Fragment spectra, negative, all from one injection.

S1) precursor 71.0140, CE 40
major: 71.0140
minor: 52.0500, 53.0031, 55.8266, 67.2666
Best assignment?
Losses from the precursor: H2O to 53.0031. Composition C3H3O2-; not identified further. This ion alone may not settle the call. Observed at 90 s.

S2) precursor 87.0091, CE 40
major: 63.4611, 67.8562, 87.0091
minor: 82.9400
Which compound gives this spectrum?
Tentative composition C3H3O3-. This ion alone may not settle the call. Observed at 64 s.

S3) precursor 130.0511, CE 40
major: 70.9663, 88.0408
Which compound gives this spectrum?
Losses from the precursor: C2H2O to 88.0408. Composition C5H8NO3-; not identified further. A better scan would help confirm this. The spectrum may be mixed. Observed at 70 s.

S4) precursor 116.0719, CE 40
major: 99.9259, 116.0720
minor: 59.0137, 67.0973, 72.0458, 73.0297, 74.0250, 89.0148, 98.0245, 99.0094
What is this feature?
Losses from the precursor: C3H6 to 74.0250. Composition C5H10NO2-; not identified further. Observed at 61 s.

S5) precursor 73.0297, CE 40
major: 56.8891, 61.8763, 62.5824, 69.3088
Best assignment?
Composition C3H5O2-; not identified further. A better scan would help confirm this. Some main peaks are unassigned, so the spectrum may be mixed. Observed at 90 s.

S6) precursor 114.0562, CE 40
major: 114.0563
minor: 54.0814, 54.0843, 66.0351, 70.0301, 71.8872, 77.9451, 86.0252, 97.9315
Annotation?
Losses from the precursor: C2H4 to 86.0252. Fragment formulas: 86.0252 C3H4NO2-, 70.0301 C3H4NO-, 66.0351 C4H4N-. Tentative composition C5H8NO2-. Observed at 64 s.

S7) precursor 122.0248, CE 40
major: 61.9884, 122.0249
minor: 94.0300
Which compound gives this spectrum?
Tentative composition C6H4NO2-. Some main peaks are unassigned, so the spectrum may be mixed. The spectrum may be mixed. Observed at 71 s.

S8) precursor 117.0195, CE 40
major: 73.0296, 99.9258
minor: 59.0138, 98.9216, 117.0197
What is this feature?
Losses from the precursor: CO2 to 73.0296. Composition C4H5O4-; not identified further. The spectrum may be mixed. Observed at 64 s.

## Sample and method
Organism or sample type: Mus musculus
MS platform: Thermo Q Exactive Plus Orbitrap
Treatment: untreated
Material: bone marrow-derived macrophages
Genotype: wild type
Sample: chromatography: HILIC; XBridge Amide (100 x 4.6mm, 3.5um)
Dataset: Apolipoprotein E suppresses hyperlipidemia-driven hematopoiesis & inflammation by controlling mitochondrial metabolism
